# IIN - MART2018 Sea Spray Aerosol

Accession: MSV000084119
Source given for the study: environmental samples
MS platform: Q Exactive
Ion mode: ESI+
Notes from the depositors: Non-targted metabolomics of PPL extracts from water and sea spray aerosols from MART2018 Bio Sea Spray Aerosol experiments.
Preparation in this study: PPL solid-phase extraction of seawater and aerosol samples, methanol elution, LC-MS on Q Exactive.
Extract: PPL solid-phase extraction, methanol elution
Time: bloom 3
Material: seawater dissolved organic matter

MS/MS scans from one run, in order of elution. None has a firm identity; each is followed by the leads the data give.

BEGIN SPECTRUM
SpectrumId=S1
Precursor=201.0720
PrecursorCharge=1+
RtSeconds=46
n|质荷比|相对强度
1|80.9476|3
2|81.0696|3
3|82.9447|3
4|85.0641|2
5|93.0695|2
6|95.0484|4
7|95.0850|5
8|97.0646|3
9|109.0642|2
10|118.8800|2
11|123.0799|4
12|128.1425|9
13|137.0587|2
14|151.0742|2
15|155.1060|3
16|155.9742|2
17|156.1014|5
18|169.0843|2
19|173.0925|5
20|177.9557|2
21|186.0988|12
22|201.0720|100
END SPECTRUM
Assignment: Best ion formula, uncertain: C7H14NaO5+. This spectrum alone may not be enough to confirm it.

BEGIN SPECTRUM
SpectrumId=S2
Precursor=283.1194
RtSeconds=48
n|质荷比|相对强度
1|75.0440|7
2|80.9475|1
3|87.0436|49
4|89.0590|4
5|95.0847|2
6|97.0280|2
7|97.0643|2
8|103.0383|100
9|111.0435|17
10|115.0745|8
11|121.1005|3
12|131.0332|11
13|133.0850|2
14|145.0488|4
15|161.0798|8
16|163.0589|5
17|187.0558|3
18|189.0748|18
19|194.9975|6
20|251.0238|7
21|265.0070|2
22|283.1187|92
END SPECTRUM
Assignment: Ranked ion formulas (unconfirmed): C11H23O6S+ (score 0.67, explains 86%). If right, neutral C11H22O6S, [M+H]+. Assuming C11H23O6S+: fragment formulas: 189.0748 C8H13O5+, 163.0589 C6H11O5+, 161.0798 C7H13O4+, 145.0488 C6H9O4+, 131.0332 C5H7O4+, 115.0745 C6H11O2+, 111.0435 C6H7O2+, 103.0383 C4H7O3+, 87.0436 C4H7O2+, 75.0440 C3H7O2+.

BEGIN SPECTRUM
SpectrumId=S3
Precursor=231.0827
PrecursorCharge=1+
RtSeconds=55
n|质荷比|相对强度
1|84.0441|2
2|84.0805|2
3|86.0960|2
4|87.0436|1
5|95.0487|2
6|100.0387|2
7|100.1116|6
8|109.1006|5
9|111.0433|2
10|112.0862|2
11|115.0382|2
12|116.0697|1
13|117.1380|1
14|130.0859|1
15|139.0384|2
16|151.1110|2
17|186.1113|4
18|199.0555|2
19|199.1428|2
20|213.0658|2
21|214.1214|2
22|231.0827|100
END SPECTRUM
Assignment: Losses from the precursor: CH4O to 199.0555. Small ions: 112.0862 C5H10N3+, 100.0387 C4H6NO2+, 95.0487 C6H7O+, 87.0436 C4H7O2+.

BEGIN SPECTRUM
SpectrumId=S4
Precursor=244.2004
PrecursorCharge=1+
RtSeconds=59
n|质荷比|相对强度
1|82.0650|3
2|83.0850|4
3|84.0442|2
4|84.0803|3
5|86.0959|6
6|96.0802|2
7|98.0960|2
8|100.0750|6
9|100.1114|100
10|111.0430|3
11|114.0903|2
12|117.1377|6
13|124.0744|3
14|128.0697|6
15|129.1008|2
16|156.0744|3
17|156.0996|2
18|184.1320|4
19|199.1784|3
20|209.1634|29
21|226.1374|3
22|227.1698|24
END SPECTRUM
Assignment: Ranked ion formulas (unconfirmed): C12H26N3O2+ (score 0.35, explains 78%). Losses from the precursor: H2O + NH3 to 209.1634. Small ions: 128.0697 C6H10NO2+, 117.1377 C6H17N2+, 100.1114 C6H14N+, 100.0750 C5H10NO+, 86.0959 C5H12N+.

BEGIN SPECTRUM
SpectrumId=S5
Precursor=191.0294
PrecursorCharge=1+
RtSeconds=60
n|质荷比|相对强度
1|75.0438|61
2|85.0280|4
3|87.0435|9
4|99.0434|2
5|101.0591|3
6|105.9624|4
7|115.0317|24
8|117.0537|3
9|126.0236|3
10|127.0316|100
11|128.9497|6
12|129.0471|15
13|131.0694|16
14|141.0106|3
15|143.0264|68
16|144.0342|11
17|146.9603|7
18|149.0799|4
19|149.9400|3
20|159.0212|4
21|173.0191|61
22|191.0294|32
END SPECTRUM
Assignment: Ion C6H11N2OS2+, likely [M+H]+ of C6H10N2OS2; structure open. (p = 0.76).
Annotated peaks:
- 191.0294 = precursor
- 173.0191 = C6H9N2S2+ (loss of H2O)
- 143.0264 = C5H7N2OS+ (loss of CH4S)
- 129.0471 = C5H9N2S+ (loss of CH2OS)
- 127.0316 = C5H7N2S+ (loss of CH4OS)
- 115.0317 = C4H7N2S+ (loss of C2H4OS)

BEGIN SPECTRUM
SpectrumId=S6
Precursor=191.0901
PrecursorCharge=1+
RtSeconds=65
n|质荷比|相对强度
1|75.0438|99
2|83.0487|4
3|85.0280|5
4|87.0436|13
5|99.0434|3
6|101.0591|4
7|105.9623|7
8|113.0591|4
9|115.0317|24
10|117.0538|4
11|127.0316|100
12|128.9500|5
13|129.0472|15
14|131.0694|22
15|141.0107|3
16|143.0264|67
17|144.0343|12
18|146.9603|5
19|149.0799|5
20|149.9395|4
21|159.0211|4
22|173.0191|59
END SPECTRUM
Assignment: Best ion formula, uncertain: C8H15O5+. Much of the strong signal is not assigned to this ion.

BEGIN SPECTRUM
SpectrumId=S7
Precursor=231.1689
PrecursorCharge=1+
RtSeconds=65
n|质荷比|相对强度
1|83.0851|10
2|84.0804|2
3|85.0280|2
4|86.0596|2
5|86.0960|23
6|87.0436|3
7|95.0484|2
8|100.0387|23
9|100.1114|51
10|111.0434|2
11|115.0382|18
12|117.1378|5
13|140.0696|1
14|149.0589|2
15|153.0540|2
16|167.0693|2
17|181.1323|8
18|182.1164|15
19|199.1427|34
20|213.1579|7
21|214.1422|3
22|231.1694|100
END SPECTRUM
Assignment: [M+H]+ of C11H22N2O3; best candidate, uncertain: methyl 4-(6-aminohexylamino)-4-oxobutanoate, COC(=O)CCC(=O)NCCCCCCN. Class: Fatty Acyls. (p = 0.54).
Possible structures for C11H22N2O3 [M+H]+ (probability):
- 54% methyl 4-(6-aminohexylamino)-4-oxobutanoate, COC(=O)CCC(=O)NCCCCCCN
- 6% 5-(6-aminohexylamino)-5-oxopentanoic acid, NCCCCCCNC(=O)CCCC(=O)O
- 40% none of these
Annotated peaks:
- 231.1694 = precursor
- 214.1422 = C11H20NO3+ (loss of NH3)
- 213.1579 = C11H21N2O2+ (loss of H2O)
- 199.1427 = C10H19N2O2+ (loss of CH4O)
- 182.1164 = C10H16NO2+ (loss of CH7NO)
- 181.1323 = C10H17N2O+ (loss of CH6O2)
- 117.1378 = C6H17N2+ (loss of C5H6O3)
- 115.0382 = C5H7O3+ (loss of C6H16N2)
- 100.1114 = C6H14N+ (loss of C5H9NO3)
- 100.0387 = C4H6NO2+ (loss of C7H17NO)
- 87.0436 = C4H7O2+ (loss of C7H16N2O)
- 86.0960 = C5H12N+ (loss of C6H11NO3)
- 83.0851 = C6H11+ (loss of C5H12N2O3)

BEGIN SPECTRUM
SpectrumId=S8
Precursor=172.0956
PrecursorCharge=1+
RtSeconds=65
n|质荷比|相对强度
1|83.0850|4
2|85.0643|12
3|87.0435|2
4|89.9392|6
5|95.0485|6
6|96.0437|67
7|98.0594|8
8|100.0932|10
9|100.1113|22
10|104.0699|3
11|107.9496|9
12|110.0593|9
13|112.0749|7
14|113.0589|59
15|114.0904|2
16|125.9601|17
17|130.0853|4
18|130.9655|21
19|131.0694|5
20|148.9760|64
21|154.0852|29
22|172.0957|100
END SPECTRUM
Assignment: Best ion formula, uncertain: C8H14NO3+. (p = 0.62).
Annotated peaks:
- 172.0957 = precursor
- 154.0852 = C8H12NO2+ (loss of H2O)
- 131.0694 = C6H11O3+ (loss of C2H3N)
- 130.0853 = C6H12NO2+ (loss of C2H2O)
- 113.0589 = C6H9O2+ (loss of C2H5NO)
- 112.0749 = C6H10NO+ (loss of C2H4O2)
- 110.0593 = C6H8NO+ (loss of C2H6O2)
- 100.1113 = C6H14N+ (loss of C2O3)
- 98.0594 = C5H8NO+ (loss of C3H6O2)
- 96.0437 = C5H6NO+ (loss of C3H8O2)
- 95.0485 = C6H7O+ (loss of C2H7NO2)
- 85.0643 = C5H9O+ (loss of C3H5NO2)
- 83.0850 = C6H11+ (loss of C2H3NO3)

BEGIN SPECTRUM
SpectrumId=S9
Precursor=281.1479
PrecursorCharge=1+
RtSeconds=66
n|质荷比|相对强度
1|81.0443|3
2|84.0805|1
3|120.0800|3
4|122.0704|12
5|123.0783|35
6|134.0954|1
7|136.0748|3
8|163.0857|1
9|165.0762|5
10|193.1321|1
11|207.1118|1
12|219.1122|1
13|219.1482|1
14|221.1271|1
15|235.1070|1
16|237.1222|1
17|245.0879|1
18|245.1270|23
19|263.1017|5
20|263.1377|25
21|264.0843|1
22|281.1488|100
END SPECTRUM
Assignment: Ion formula C14H21N2O4+; adduct and structure open.

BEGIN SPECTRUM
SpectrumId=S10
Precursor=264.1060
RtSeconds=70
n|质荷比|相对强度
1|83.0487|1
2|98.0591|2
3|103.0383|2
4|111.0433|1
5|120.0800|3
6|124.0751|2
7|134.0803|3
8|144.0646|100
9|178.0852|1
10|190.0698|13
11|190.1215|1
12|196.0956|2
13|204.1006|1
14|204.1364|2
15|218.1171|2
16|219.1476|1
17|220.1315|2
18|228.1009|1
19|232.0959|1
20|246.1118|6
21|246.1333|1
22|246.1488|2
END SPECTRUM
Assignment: Ion C10H18NO7+, likely [M+H]+ of C10H17NO7; structure open. (p = 0.77).
Possible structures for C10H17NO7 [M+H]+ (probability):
- 10% CC(O)C(NC(CCCC(=O)O)C(=O)O)C(=O)O
- 8% 2-acetamido-5-(2,3-dihydroxypropoxy)-5-oxopentanoic acid, CC(=O)NC(CCC(=O)OCC(O)CO)C(=O)O
- 82% none of these
Annotated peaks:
- 190.0698 = C7H12NO5+ (loss of C3H6O2)
- 144.0646 = C6H10NO3+ (loss of C4H8O4)

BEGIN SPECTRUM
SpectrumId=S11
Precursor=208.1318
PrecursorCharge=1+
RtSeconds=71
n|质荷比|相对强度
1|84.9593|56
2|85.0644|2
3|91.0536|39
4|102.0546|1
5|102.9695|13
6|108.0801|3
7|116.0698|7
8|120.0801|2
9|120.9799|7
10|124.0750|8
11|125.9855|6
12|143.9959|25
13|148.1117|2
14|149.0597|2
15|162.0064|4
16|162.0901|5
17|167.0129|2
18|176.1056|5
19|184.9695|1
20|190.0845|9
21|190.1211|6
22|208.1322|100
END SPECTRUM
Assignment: Ion formula C12H18NO2+; adduct and structure open.

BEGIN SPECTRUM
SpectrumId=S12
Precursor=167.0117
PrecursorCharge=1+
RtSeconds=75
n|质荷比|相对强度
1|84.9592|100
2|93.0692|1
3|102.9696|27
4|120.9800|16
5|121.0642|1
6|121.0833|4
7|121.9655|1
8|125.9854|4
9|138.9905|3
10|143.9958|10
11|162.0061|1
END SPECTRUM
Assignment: Reads as inorganic or metal-containing ion. (p = 0.80)

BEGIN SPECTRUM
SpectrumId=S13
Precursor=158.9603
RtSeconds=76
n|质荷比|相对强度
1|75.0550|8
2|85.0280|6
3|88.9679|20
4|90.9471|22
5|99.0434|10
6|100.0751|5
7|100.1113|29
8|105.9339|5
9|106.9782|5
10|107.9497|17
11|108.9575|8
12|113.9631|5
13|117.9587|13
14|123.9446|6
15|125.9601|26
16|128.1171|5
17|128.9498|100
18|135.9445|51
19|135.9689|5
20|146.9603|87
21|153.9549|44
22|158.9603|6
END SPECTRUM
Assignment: Reads as inorganic or metal-containing ion. (p = 0.80)

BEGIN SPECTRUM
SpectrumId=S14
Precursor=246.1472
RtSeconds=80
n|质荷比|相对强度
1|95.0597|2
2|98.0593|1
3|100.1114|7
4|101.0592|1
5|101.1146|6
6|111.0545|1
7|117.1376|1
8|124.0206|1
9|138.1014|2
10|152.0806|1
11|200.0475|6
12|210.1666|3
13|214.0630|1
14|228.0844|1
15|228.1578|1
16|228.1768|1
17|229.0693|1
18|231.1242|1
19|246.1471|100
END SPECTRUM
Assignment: Best ion formula, uncertain: C15H20NO2+. This scan alone may not settle the call.

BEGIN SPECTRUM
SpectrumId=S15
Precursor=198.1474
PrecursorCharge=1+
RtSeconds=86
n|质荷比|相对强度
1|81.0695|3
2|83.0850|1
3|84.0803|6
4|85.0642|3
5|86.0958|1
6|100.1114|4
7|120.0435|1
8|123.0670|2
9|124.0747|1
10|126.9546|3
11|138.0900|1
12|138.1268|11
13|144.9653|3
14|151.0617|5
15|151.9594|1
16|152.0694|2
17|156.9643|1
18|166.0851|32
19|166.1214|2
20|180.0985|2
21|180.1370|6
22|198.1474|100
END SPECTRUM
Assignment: Ion formula C11H20NO2+; adduct and structure open.

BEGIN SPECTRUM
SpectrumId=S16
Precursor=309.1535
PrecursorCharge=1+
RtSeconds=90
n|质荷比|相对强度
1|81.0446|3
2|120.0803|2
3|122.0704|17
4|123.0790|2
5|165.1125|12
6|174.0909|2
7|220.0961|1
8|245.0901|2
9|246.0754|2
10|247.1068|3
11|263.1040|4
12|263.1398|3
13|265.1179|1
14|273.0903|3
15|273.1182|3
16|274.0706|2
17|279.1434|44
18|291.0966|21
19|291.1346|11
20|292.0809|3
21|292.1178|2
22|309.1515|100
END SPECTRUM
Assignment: Losses from the precursor: CH2O to 279.1434. Small ions: 165.1125 C8H13N4+, 122.0704 C6H8N3+, 81.0446 C4H5N2+.

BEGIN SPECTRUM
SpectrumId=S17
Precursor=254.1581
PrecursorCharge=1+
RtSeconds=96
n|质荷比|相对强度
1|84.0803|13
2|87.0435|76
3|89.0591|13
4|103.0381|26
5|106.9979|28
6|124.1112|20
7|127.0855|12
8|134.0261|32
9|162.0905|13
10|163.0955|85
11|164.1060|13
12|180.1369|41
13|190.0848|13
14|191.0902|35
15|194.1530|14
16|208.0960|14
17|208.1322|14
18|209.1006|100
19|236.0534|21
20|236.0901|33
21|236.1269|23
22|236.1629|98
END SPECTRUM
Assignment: Ion C10H24NO6+, likely [M+NH4]+ of C10H20O6; structure open. (p = 0.75).
Annotated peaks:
- 209.1006 = C8H17O6+ (loss of C2H7N)
- 191.0902 = C8H15O5+ (loss of C2H9NO)
- 164.1060 = C10H14NO+ (loss of H10O5)
- 163.0955 = C7H15O4+ (loss of C3H9NO2)
- 103.0381 = C4H7O3+ (loss of C6H17NO3)
- 89.0591 = C4H9O2+ (loss of C6H15NO4)
- 87.0435 = C4H7O2+ (loss of C6H17NO4)

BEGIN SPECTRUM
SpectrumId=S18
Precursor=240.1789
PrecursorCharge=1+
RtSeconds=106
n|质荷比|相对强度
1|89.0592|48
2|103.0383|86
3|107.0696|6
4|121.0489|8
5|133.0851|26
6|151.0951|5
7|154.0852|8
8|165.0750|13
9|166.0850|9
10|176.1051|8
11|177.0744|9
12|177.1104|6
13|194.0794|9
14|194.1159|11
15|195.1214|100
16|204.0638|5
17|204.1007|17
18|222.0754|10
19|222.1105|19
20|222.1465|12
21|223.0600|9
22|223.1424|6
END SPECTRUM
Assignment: Ion C10H26NO5+, likely [M+NH4]+ of C10H22O5; structure open. (p = 0.79).
Annotated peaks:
- 195.1214 = C8H19O5+ (loss of C2H7N)
- 177.1104 = C8H17O4+ (loss of C2H9NO)
- 151.0951 = C6H15O4+ (loss of C4H11NO)
- 121.0489 = C4H9O4+ (loss of C6H17NO)
- 107.0696 = C4H11O3+ (loss of C6H15NO2)
- 103.0383 = C4H7O3+ (loss of C6H19NO2)
- 89.0592 = C4H9O2+ (loss of C6H17NO3)

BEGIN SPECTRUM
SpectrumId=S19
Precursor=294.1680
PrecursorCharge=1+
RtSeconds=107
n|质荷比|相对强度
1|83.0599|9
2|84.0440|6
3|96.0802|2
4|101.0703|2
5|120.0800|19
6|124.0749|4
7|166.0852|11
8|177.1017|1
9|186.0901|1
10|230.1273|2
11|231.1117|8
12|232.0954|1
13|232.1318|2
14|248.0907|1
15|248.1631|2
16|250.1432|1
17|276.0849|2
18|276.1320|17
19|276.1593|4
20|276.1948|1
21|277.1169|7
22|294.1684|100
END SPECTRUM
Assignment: Best ion formula, uncertain: C16H24NO4+.

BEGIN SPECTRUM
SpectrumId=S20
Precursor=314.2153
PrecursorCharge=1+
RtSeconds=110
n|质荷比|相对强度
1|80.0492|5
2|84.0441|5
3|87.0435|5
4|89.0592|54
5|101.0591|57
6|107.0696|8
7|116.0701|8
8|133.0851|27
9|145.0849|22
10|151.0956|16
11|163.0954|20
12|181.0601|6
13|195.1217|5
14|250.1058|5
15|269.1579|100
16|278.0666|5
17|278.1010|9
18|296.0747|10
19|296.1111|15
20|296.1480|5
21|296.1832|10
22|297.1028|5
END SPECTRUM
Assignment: Best ion formula, uncertain: C13H32NO7+. (p = 0.56).
Annotated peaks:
- 269.1579 = C11H25O7+ (loss of C2H7N)
- 195.1217 = C8H19O5+ (loss of C5H13NO2)
- 163.0954 = C7H15O4+ (loss of C6H17NO3)
- 151.0956 = C6H15O4+ (loss of C7H17NO3)
- 145.0849 = C7H13O3+ (loss of C6H19NO4)
- 133.0851 = C6H13O3+ (loss of C7H19NO4)
- 107.0696 = C4H11O3+
- 101.0591 = C5H9O2+
- 89.0592 = C4H9O2+
- 87.0435 = C4H7O2+

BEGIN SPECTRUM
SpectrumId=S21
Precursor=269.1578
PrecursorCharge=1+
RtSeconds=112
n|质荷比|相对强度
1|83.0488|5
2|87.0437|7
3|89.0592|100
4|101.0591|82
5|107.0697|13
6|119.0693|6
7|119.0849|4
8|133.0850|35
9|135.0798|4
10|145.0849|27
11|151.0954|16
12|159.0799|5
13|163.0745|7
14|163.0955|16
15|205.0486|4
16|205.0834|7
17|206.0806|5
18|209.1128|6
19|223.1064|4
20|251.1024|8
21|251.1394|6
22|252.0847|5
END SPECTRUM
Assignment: Ranked ion formulas (unconfirmed): C11H25O7+ (score 0.76, explains 70%). If right, neutral C11H24O7, [M+H]+. Assuming C11H25O7+: assigned ions: 163.0955 C7H15O4+, 151.0954 C6H15O4+, 145.0849 C7H13O3+, 135.0798 C9H11O+, 133.0850 C6H13O3+, 119.0849 C9H11+, 119.0693 C5H11O3+, 107.0697 C4H11O3+, 101.0591 C5H9O2+, 89.0592 C4H9O2+, 87.0437 C4H7O2+, 83.0488 C5H7O+.

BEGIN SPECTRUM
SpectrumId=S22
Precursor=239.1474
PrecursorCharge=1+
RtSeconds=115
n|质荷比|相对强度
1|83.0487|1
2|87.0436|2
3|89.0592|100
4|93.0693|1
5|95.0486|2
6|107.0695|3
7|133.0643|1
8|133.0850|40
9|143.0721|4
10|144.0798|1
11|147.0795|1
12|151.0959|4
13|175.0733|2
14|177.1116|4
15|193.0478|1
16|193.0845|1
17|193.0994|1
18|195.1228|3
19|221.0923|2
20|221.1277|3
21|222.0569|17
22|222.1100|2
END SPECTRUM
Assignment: [M+H]+ of C10H22O6, probably pentaethylene glycol, OCCOCCOCCOCCOCCO. Class: Organooxygen compounds. (p = 0.82).
Possible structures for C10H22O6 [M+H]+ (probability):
- 82% pentaethylene glycol, OCCOCCOCCOCCOCCO
- 18% none of these
Annotated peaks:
- 133.0850 = C6H13O3+ from *CCOCCOCCO
- 89.0592 = C4H9O2+ from *CCOCCO
